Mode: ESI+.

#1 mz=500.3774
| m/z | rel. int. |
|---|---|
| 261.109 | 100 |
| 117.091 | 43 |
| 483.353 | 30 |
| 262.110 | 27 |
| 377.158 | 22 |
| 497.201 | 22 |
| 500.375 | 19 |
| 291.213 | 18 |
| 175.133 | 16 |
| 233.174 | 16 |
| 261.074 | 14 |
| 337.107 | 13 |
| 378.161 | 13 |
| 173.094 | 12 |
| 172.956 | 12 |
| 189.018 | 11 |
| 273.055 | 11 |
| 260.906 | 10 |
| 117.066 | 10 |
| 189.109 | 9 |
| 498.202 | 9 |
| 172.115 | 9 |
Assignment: Best ion formula, uncertain: C24H54NO9+. A better scan would help confirm this. Some main peaks are unassigned, so the spectrum may be mixed. Elutes at 4.3 min.

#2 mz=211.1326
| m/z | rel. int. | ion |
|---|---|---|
| 149.060 | 100 | C9H9O2+ (loss of C3H10O) |
| 105.033 | 58 | C7H5O+ (loss of C5H14O2) |
| 211.134 | 36 | C12H19O3+ (precursor) |
| 193.119 | 13 |  |
| 150.062 | 11 |  |
| 194.121 | 10 |  |
| 175.107 | 9 |  |
| 147.115 | 7 |  |
| 177.059 | 7 |  |
| 109.102 | 6 |  |
| 191.063 | 6 |  |
| 98.973 | 5 |  |
| 105.064 | 5 |  |
| 198.064 | 5 |  |
| 91.054 | 5 | C7H7+ (loss of C5H12O3) |
| 107.086 | 5 | C8H11+ (loss of C4H8O3) |
| 135.119 | 5 |  |
| 209.073 | 5 |  |
| 95.048 | 5 |  |
| 196.116 | 4 |  |
| 187.015 | 4 |  |
Assignment: Ion C12H19O3+, likely [M+H]+ of C12H18O3; structure open. A better scan would help confirm this. Estimated probability 0.79. Elutes at 4.3 min.

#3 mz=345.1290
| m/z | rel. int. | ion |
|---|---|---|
| 345.131 | 100 | C17H22NaO6+ (precursor) |
| 163.075 | 64 | C10H11O2+ (loss of C7H11NaO4) |
| 105.034 | 23 | C7H5O+ |
| 164.077 | 19 |  |
| 179.063 | 18 |  |
| 135.045 | 15 | C8H7O2+ |
| 81.069 | 11 | C6H9+ |
| 279.192 | 9 |  |
| 303.032 | 9 |  |
| 269.186 | 8 |  |
| 201.056 | 7 |  |
| 291.172 | 7 |  |
| 293.209 | 7 |  |
| 325.211 | 7 |  |
| 123.112 | 6 |  |
| 171.082 | 6 |  |
| 211.777 | 6 |  |
| 261.113 | 6 | C15H17O4+ (loss of C2H5NaO2) |
| 287.215 | 6 |  |
| 149.062 | 6 |  |
| 165.083 | 6 |  |
| 325.244 | 6 |  |
Assignment: Best ion formula, uncertain: C17H22NaO6+. A better scan would help confirm this. Estimated probability 0.81. Elutes at 4.3 min.

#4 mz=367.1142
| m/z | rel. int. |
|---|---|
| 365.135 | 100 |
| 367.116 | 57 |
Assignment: Best ion formula, uncertain: C19H20NaO6+. A better scan would help confirm this. Some main peaks are unassigned, so the spectrum may be mixed. Elutes at 4.3 min.

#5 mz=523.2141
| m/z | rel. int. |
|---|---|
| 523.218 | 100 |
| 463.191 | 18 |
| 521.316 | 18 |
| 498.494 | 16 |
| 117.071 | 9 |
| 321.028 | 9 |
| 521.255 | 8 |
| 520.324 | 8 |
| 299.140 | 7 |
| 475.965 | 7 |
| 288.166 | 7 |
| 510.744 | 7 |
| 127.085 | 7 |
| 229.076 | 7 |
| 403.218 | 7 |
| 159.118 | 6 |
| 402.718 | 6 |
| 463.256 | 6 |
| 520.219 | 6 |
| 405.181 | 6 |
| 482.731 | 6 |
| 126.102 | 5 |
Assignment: Best ion formula, uncertain: C24H36NaO11+. A better scan would help confirm this. Elutes at 4.3 min.

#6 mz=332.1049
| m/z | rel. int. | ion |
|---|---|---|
| 332.105 | 100 | C18H19ClNO3+ (precursor) |
| 177.027 | 34 |  |
| 149.059 | 34 | C9H9O2+ (loss of C9H10ClNO) |
| 140.014 | 17 |  |
| 195.040 | 3 |  |
| 105.033 | 3 | C7H5O+ |
| 150.062 | 2 |  |
| 85.066 | 2 |  |
| 122.003 | 2 |  |
| 263.002 | 2 |  |
| 177.081 | 2 |  |
| 151.096 | 1 |  |
| 255.079 | 1 | C13H16ClO3+ (loss of C5H3N) |
| 295.221 | 1 |  |
Assignment: Ion C18H19ClNO3+, likely [M+H]+ of C18H18ClNO3; structure open. A better scan would help confirm this. Estimated probability 0.73. Elutes at 4.3 min.

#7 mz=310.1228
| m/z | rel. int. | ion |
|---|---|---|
| 166.955 | 100 | C3H4O4PS+ (loss of C9H21N) |
| 100.022 | 50 | C4H6NS+ |
| 118.032 | 43 | C4H8NOS+ (loss of C8H17O3P) |
| 116.016 | 38 | C4H6NOS+ (loss of C8H19O3P) |
| 310.124 | 35 | C12H25NO4PS+ (precursor) |
| 223.020 | 19 |  |
| 254.059 | 12 |  |
| 184.971 | 11 |  |
| 197.999 | 10 | C4H9NO4PS+ (loss of C8H16) |
| 308.186 | 9 |  |
| 82.992 | 6 |  |
| 293.214 | 5 |  |
| 205.125 | 5 |  |
| 281.088 | 5 |  |
| 167.959 | 5 |  |
| 279.081 | 5 | C11H20O4PS+ (loss of CH5N) |
Assignment: Ion C12H25NO4PS+, likely [M+H]+ of C12H24NO4PS; structure open. Estimated probability 0.81. Elutes at 4.3 min.

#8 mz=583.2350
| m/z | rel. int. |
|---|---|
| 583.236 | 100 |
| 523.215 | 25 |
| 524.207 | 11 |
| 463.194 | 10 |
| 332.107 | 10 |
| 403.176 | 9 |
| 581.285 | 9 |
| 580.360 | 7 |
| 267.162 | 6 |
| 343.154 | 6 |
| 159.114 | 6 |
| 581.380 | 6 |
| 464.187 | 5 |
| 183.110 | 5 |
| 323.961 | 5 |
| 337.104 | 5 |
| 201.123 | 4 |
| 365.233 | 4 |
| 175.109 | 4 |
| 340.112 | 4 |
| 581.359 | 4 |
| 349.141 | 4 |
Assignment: Best ion formula, uncertain: C26H40NaO13+. A better scan would help confirm this. Elutes at 4.3 min.

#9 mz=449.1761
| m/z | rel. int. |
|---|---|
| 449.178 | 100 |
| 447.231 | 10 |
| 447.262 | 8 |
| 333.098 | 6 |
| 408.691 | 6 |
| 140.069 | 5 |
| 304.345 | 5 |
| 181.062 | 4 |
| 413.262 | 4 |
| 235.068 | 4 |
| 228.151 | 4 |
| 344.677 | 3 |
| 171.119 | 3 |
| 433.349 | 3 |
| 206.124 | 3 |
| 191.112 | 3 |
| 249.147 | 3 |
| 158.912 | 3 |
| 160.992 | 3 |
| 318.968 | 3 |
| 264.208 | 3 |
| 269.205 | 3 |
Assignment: Best ion formula, uncertain: C21H30NaO9+. A better scan would help confirm this. Elutes at 4.3 min.

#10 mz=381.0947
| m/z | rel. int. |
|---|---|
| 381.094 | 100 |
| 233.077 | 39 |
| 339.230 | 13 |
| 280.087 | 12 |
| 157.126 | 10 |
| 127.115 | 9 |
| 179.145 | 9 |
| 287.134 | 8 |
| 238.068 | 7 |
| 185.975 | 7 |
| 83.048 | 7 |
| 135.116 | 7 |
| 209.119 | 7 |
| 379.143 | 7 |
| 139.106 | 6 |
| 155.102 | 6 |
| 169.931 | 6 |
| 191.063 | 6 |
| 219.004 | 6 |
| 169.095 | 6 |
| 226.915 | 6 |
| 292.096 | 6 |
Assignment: Best ion formula, uncertain: C19H18NaO7+. A better scan would help confirm this. Elutes at 4.3 min.

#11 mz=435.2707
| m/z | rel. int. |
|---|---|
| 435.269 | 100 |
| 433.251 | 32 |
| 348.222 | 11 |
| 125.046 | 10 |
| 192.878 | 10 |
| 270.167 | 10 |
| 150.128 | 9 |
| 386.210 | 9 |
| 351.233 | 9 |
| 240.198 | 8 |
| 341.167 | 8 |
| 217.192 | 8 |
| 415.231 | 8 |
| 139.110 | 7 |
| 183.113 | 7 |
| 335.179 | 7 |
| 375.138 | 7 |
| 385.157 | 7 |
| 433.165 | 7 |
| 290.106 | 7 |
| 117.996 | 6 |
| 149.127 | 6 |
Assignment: By mass alone: 150.128 C10H16N+. Elutes at 4.4 min.

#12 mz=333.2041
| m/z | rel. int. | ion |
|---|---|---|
| 149.059 | 100 | C9H9O2+ (loss of C11H20O2) |
| 333.200 | 25 |  |
| 331.187 | 10 |  |
| 105.032 | 8 |  |
| 165.011 | 7 |  |
| 233.074 | 6 |  |
| 213.138 | 6 |  |
| 239.011 | 6 |  |
| 167.009 | 6 |  |
| 271.189 | 6 |  |
| 331.157 | 6 |  |
| 222.105 | 5 |  |
| 149.021 | 5 |  |
| 150.065 | 5 |  |
| 243.102 | 5 |  |
| 324.180 | 5 |  |
| 180.078 | 4 |  |
| 255.044 | 4 |  |
| 326.958 | 4 |  |
Assignment: Ion C20H29O4+, likely [M+H]+ of C20H28O4; structure open. A better scan would help confirm this. Estimated probability 0.72. Elutes at 4.4 min.

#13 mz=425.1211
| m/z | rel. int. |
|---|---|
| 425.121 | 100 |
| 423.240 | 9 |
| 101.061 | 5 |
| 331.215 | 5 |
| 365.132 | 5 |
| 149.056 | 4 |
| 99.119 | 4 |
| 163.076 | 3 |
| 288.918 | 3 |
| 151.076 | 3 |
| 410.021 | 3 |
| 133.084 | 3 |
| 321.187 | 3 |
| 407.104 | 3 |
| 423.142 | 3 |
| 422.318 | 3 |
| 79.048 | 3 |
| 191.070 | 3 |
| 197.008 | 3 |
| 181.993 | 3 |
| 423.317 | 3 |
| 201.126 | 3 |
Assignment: Best ion formula, uncertain: C21H22NaO8+. A better scan would help confirm this. Elutes at 4.4 min.

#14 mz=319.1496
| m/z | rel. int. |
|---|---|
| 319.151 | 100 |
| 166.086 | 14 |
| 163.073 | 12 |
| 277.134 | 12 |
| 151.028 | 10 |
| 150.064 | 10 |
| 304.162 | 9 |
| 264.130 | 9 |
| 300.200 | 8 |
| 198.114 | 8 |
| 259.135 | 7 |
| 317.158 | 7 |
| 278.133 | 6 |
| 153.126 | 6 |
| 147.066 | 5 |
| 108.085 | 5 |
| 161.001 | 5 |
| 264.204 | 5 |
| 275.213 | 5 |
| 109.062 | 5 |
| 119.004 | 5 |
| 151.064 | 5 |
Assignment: Best ion formula, uncertain: C16H24NaO5+. A better scan would help confirm this. Elutes at 4.4 min.

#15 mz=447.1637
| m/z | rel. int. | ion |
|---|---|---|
| 149.059 | 100 | C9H9O2+ |
| 149.021 | 25 |  |
| 89.060 | 24 | C4H9O2+ |
| 193.086 | 22 | C11H13O3+ |
| 237.074 | 11 |  |
| 150.064 | 10 |  |
| 429.248 | 7 |  |
| 341.107 | 7 |  |
| 105.033 | 7 | C7H5O+ |
| 150.026 | 4 |  |
| 227.125 | 4 |  |
Assignment: Best ion formula, uncertain: C23H27O9+. A better scan would help confirm this. Estimated probability 0.79. Elutes at 4.4 min.
Structure candidates for C23H26O9 [M+H]+, most likely first: O=C(OCCOCCOCCOCCOC(=O)c1ccccc1C(=O)O)c1ccccc1 (in silico): 9%; O=C(OCCOCCOC(=O)c1ccccc1C(=O)OCCOCCO)c1ccccc1 (in silico): 5%; not listed: 86%

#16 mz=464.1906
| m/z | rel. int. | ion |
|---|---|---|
| 149.059 | 100 | C9H9O2+ |
| 149.023 | 62 | C8H5O3+ |
| 237.075 | 43 | C12H13O5+ |
| 341.103 | 35 |  |
| 193.084 | 28 |  |
| 180.104 | 12 |  |
| 89.061 | 12 |  |
| 342.111 | 11 | C19H18O6+• |
| 461.316 | 10 |  |
| 131.086 | 10 | C10H11+ |
| 150.069 | 9 |  |
| 462.327 | 7 |  |
| 447.151 | 7 |  |
| 429.236 | 6 |  |
| 150.054 | 6 | C8H8NO2+ |
| 169.095 | 6 |  |
| 429.262 | 6 |  |
| 176.111 | 6 |  |
| 443.237 | 6 |  |
| 189.129 | 6 |  |
| 87.044 | 5 | C4H7O2+ |
| 235.107 | 5 |  |
Assignment: Ion C23H30NO9+, likely [M+NH4]+ of C23H26O9; structure open. A better scan would help confirm this. Estimated probability 0.88. Elutes at 4.4 min.

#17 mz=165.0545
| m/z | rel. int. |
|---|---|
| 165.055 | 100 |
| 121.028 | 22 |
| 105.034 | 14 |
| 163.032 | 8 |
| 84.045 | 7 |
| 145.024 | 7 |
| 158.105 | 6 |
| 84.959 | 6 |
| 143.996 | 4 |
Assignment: Best ion formula, uncertain: C9H9O3+. A better scan would help confirm this. Elutes at 4.5 min.

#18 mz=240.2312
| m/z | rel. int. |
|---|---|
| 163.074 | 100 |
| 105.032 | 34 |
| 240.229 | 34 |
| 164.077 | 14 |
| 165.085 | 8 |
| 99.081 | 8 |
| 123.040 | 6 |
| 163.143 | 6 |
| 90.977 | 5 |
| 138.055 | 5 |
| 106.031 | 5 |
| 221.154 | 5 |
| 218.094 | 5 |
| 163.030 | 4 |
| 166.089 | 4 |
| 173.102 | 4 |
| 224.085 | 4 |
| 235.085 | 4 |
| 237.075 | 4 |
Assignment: Best ion formula, uncertain: C15H30NO+. May be an in-source fragment. Some main peaks are unassigned, so the spectrum may be mixed. Elutes at 4.5 min.

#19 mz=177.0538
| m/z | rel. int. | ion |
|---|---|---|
| 149.024 | 100 | C8H5O3+ (loss of C2H4) |
| 150.023 | 18 |  |
| 167.033 | 15 |  |
| 157.052 | 8 |  |
| 95.042 | 7 |  |
| 143.000 | 6 |  |
| 107.066 | 6 |  |
| 116.002 | 5 |  |
Assignment: Composition C10H9O3+; not identified further. A better scan would help confirm this. Estimated probability 0.98. Elutes at 4.5 min.
Structure candidates for C10H10O4 [M+H-H2O]+, most likely first: Monoethyl phthalate, CCOC(=O)c1ccccc1C(=O)O: 32%; not listed: 68%

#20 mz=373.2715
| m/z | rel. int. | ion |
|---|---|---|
| 355.262 | 100 | C22H36NaO2+ (loss of H2O) |
| 149.060 | 40 | C9H9O2+ |
| 356.268 | 21 |  |
| 371.245 | 15 |  |
| 159.115 | 14 |  |
| 147.118 | 13 |  |
| 105.032 | 13 | C5H6NaO+ |
| 254.205 | 13 |  |
| 273.187 | 10 |  |
| 213.160 | 9 |  |
| 301.227 | 8 |  |
| 131.086 | 8 | C10H11+ |
| 171.114 | 7 |  |
| 329.800 | 7 |  |
| 302.213 | 7 |  |
| 132.993 | 7 |  |
| 181.030 | 7 |  |
| 239.184 | 7 |  |
| 145.104 | 6 |  |
| 200.152 | 6 |  |
| 227.170 | 6 |  |
| 137.025 | 6 |  |
Assignment: Best ion formula, uncertain: C22H38NaO3+. Estimated probability 0.58. Elutes at 4.5 min.
Structure candidates for C22H38O3 [M+Na]+, most likely first: CC(C)C1CCC2C3C(O)CC4CC(O)CCC4(C)C3CC(O)C12C: 31%; not listed: 69%

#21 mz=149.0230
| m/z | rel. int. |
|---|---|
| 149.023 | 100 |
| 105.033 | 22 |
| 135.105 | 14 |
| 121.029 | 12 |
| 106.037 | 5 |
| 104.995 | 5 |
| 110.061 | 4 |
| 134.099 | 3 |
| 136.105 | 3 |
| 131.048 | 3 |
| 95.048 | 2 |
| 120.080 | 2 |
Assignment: Composition C8H5O3+; not identified further. A better scan would help confirm this. Elutes at 4.5 min.

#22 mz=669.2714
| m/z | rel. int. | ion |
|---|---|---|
| 669.273 | 100 | C30H46NaO15+ (precursor) |
| 353.104 | 39 | C11H22NaO11+ |
| 337.100 | 24 |  |
| 609.252 | 24 | C28H42NaO13+ (loss of C2H4O2) |
| 610.262 | 14 |  |
| 429.186 | 10 | C22H30NaO7+ |
| 549.234 | 9 | C28H37O11+ (loss of C2H9NaO4) |
| 499.783 | 8 |  |
| 338.104 | 8 |  |
| 169.103 | 8 |  |
| 369.161 | 7 |  |
| 245.150 | 6 | C14H22NaO2+ |
| 287.170 | 6 |  |
| 309.147 | 6 |  |
| 550.243 | 5 | C28H38O11+• |
| 184.124 | 5 | C14H16+• |
| 343.173 | 5 |  |
| 667.307 | 5 |  |
| 490.206 | 5 | C22H34O12+• |
| 609.180 | 5 |  |
| 334.164 | 4 |  |
| 249.118 | 4 |  |
Assignment: Best ion formula, uncertain: C30H46NaO15+. A better scan would help confirm this. Estimated probability 0.77. Elutes at 4.6 min.

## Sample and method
Organism or sample type: Homo sapiens
Acquired on: maXis
Preparation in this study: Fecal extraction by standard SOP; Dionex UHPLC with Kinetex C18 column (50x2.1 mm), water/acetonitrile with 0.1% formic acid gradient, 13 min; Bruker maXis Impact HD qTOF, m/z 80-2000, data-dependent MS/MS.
Material: feces
Study: Danone fermentation study
Accession: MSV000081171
